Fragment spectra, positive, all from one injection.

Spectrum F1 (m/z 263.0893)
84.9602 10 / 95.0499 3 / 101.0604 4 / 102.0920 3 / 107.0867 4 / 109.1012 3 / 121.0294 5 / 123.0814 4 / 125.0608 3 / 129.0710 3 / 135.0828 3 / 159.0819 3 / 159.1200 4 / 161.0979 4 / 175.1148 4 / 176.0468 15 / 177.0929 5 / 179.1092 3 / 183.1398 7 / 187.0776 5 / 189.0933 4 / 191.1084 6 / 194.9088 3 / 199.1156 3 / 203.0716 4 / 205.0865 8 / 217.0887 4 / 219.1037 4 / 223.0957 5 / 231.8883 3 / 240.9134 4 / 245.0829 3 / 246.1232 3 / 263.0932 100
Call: Fragments with one fitting formula: 109.1012 C8H13+, 102.0920 C5H12NO+, 101.0604 C5H9O2+, 95.0499 C6H7O+. tR 1.8 min.

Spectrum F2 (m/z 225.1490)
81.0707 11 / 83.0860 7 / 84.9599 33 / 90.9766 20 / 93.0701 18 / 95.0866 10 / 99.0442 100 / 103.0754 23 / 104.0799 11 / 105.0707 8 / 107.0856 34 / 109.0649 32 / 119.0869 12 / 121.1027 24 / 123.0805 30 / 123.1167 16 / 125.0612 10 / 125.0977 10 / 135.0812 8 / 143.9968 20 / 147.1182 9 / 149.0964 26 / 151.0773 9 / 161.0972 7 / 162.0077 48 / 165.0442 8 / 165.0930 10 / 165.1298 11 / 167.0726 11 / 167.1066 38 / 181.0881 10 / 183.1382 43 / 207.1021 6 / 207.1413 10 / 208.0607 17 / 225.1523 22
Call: Likely formula C13H20O3 ([M+H]+, ion C13H21O3+). tR 1.9 min.
Peaks:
- 81.0707: C6H9+
- 83.0860: C6H11+
- 93.0701: C7H9+
- 95.0866: C7H11+
- 99.0442: C5H7O2+
- 103.0754: C5H11O2+
- 105.0707: C8H9+
- 107.0856: C8H11+
- 109.0649: C7H9O+
- 123.0805: C8H11O+
- 123.1167: C9H15+
- 135.0812: C9H11O+
- 149.0964: C10H13O+
- 167.1066: C10H15O2+
- 183.1382: C11H19O2+

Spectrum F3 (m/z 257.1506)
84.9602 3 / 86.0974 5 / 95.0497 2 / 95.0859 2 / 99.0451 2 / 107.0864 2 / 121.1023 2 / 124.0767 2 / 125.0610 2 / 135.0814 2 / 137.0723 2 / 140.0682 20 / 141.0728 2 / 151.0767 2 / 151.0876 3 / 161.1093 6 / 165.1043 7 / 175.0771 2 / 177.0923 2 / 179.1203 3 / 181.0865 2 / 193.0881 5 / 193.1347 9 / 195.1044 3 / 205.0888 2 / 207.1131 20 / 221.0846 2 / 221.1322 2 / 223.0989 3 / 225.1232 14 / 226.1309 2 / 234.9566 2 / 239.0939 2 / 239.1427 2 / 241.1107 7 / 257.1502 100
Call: Precursor loses CH4O to 225.1232, CH2O2 + H2O to 193.1347. Fragments with one fitting formula: 95.0859 C7H11+, 95.0497 C6H7O+. tR 1.9 min.

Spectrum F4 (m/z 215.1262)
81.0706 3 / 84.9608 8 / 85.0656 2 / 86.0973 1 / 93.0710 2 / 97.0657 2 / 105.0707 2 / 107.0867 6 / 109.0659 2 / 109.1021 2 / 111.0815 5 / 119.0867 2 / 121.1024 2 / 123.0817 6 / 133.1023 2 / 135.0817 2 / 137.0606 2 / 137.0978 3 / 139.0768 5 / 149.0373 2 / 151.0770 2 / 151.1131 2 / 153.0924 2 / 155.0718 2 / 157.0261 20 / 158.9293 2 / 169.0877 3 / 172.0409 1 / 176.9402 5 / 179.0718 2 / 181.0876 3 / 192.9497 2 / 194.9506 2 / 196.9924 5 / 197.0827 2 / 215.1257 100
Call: Best ion formula, uncertain: C9H20NaO4+. Another ion of the same compound would help confirm this. tR 1.9 min.

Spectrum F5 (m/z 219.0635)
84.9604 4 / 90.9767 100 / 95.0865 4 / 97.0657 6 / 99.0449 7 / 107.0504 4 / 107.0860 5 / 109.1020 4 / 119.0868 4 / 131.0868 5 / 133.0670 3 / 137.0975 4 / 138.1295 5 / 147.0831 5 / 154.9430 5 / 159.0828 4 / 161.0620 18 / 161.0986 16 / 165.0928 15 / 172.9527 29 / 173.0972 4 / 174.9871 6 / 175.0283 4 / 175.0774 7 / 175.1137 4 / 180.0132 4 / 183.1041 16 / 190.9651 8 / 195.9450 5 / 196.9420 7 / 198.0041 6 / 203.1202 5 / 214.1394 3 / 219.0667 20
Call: Ion formula C10H12NaO4+; adduct and structure open. Another ion of the same compound would help confirm this. Some main peaks are unassigned, so the spectrum may be mixed. tR 1.8 min.

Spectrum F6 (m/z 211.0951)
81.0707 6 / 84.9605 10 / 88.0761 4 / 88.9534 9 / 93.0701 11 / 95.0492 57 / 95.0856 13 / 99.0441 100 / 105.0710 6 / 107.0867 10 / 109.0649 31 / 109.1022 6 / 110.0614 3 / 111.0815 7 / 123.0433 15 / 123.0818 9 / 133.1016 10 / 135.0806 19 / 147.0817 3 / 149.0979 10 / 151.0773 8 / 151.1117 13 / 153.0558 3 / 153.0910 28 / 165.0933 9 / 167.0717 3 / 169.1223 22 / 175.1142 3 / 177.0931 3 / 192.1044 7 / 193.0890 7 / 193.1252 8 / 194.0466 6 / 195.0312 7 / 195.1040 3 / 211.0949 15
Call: Best ion formula, uncertain: C9H16NaO4+. tR 1.9 min.
Peaks:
- 81.0707: C6H9+
- 93.0701: C7H9+
- 95.0492: C6H7O+
- 95.0856: C7H11+
- 99.0441: C5H7O2+
- 109.0649: C7H9O+
- 109.1022: C8H13+
- 123.0433: C7H7O2+
- 135.0806: C9H11O+
- 153.0910: C9H13O2+
- 211.0949: C9H16NaO4+ precursor

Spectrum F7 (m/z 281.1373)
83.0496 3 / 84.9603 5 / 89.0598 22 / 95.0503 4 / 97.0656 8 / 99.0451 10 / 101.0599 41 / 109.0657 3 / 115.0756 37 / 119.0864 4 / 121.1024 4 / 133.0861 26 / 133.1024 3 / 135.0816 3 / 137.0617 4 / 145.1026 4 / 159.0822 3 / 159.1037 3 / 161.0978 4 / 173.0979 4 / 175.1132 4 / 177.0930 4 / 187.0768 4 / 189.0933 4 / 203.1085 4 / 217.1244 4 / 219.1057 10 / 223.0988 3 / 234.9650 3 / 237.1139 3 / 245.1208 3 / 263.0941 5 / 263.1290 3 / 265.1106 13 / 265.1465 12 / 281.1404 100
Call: Fragments with one fitting formula: 133.0861 C6H13O3+, 115.0756 C6H11O2+, 101.0599 C5H9O2+, 97.0656 C6H9O+, 89.0598 C4H9O2+, 83.0496 C5H7O+. Possible markers: 133.0861 (polyethylene glycol unit), 89.0598 (polyethylene glycol unit). tR 1.9 min.

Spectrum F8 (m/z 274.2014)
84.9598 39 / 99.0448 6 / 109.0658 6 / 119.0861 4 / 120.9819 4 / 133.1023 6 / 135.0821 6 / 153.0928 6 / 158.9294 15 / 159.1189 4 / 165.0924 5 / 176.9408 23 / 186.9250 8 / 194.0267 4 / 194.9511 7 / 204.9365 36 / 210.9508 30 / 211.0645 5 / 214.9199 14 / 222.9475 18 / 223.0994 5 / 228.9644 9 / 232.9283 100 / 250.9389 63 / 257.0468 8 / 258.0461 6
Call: Likely inorganic or metal-containing ion. tR 1.9 min.

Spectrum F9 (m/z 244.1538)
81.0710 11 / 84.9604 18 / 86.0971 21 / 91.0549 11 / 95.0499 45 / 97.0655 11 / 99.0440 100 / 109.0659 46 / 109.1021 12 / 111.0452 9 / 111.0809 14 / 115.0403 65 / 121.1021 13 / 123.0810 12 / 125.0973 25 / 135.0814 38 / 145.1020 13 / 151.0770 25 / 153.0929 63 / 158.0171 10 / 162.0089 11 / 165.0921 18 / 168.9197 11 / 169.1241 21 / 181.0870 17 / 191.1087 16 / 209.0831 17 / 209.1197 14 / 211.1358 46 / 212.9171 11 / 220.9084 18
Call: Fragments with one fitting formula: 123.0810 C8H11O+, 111.0809 C7H11O+, 99.0440 C5H7O2+, 97.0655 C6H9O+, 95.0499 C6H7O+, 86.0971 C5H12N+. Possible markers: 86.0971 (leucine or isoleucine immonium). tR 1.9 min.

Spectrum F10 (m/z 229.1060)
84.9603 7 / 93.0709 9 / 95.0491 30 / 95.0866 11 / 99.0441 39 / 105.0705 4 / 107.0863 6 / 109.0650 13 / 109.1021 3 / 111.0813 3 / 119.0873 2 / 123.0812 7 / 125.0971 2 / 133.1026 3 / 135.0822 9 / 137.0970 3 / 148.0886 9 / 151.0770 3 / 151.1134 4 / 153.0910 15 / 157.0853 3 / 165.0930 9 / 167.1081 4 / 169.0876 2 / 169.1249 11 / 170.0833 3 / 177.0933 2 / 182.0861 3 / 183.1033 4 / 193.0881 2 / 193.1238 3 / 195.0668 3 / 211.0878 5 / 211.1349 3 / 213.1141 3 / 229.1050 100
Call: Best ion formula, uncertain: C9H18NaO5+. Another ion of the same compound would help confirm this. tR 1.9 min.
Peaks:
- 93.0709: C7H9+
- 95.0491: C6H7O+
- 95.0866: C7H11+
- 99.0441: C5H7O2+
- 105.0705: C8H9+
- 107.0863: C8H11+
- 109.0650: C7H9O+
- 109.1021: C8H13+
- 111.0813: C7H11O+
- 123.0812: C8H11O+
- 125.0971: C8H13O+
- 137.0970: C9H13O+
- 153.0910: C9H13O2+
- 157.0853: C8H13O3+
- 229.1050: C9H18NaO5+ precursor

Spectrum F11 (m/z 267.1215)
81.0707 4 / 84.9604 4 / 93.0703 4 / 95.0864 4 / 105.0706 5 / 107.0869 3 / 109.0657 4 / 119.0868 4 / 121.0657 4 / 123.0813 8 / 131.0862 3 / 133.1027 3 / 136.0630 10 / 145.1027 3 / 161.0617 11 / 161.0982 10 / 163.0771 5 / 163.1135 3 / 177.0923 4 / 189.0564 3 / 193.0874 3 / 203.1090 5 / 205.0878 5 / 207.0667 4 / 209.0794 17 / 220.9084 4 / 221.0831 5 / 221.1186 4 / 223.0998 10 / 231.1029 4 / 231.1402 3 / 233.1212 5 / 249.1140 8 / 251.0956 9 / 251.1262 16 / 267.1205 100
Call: Best ion formula, uncertain: C12H20NaO5+. The call may need more than this one scan. tR 1.8 min.

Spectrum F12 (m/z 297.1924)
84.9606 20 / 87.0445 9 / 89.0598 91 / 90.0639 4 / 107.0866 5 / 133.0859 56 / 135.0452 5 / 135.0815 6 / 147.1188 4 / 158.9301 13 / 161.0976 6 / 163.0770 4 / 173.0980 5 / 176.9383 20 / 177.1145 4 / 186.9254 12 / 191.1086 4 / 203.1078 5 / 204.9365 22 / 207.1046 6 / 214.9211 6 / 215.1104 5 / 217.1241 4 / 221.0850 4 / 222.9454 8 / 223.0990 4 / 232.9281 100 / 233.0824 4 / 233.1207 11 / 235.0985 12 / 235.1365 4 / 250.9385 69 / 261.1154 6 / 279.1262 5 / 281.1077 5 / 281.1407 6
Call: Likely formula C13H28O7 ([M+H]+, ion C13H29O7+). Some main peaks are unassigned, so the spectrum may be mixed. tR 1.9 min.

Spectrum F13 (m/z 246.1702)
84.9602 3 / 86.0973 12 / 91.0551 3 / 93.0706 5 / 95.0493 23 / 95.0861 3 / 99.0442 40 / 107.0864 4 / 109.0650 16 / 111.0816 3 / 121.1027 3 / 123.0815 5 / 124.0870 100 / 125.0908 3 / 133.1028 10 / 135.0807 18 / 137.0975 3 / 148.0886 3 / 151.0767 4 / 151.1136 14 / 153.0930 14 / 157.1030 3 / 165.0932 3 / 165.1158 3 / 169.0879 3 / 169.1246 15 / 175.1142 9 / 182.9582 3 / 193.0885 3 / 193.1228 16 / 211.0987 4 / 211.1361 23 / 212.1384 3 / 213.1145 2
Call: Best ion formula, uncertain: C12H24NO4+. This scan alone may not settle the call. tR 1.8 min.

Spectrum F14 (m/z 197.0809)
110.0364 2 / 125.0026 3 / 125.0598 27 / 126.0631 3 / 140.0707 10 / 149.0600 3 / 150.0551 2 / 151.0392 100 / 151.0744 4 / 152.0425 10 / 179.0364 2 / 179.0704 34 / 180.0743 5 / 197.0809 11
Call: [M+H]+ of C10H12O4; best candidate, uncertain: beta-Hydroxypropiovanillone, COc1cc(C(=O)CCO)ccc1O. tR 1.8 min.
Peaks:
- 125.0598: C7H9O2+
- 151.0392: C8H7O3+
- 179.0704: C10H11O3+
- 197.0809: C10H13O4+ precursor
Candidates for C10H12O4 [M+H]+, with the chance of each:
- beta-Hydroxypropiovanillone, COc1cc(C(=O)CCO)ccc1O (0.57)
- 3-hydroxy-1-(3-hydroxy-4-methoxyphenyl)propan-1-one, COc1ccc(C(=O)CCO)cc1O (0.03)
- not listed (0.40)

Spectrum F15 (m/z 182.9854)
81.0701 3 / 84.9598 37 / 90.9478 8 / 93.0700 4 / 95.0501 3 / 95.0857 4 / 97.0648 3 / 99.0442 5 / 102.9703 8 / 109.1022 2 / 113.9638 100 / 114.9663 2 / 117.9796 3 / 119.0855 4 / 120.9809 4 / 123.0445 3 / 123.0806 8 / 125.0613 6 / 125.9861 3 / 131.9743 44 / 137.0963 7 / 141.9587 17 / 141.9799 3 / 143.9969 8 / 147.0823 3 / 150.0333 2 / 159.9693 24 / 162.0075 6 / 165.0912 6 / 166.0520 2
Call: Likely inorganic or metal-containing ion. tR 1.8 min.

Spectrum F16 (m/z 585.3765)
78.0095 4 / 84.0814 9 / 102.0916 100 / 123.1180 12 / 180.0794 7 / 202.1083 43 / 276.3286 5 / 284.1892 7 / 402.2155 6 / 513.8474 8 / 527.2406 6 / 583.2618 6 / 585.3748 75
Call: Best ion formula, uncertain: C30H53N2O9+. tR 1.9 min.
Peaks:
- 84.0814: C5H10N+
- 102.0916: C5H12NO+
- 202.1083: C9H16NO4+
- 585.3748: C30H53N2O9+ precursor
Candidates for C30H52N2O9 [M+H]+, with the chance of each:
- CC1(C)CC(OC(=O)CCC(=O)OC2CC(C)(C)N(CCOC(=O)CCC(=O)O)C(C)(C)C2)CC(C)(C)N1CCO (in silico) (0.10)
- not listed (0.90)

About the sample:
Organism or sample type: Zea mays with Bacillus subtilis
Instrument: Q-Exactive
Study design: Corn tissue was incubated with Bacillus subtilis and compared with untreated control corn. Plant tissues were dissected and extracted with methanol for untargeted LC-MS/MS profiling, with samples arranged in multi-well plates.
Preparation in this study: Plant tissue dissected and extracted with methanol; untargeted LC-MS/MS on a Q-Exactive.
Material: corn plant tissue
Extract: methanol
Treatment: Bacillus subtilis inoculation
Data set: Corn-Bacillus Interaction V
MassIVE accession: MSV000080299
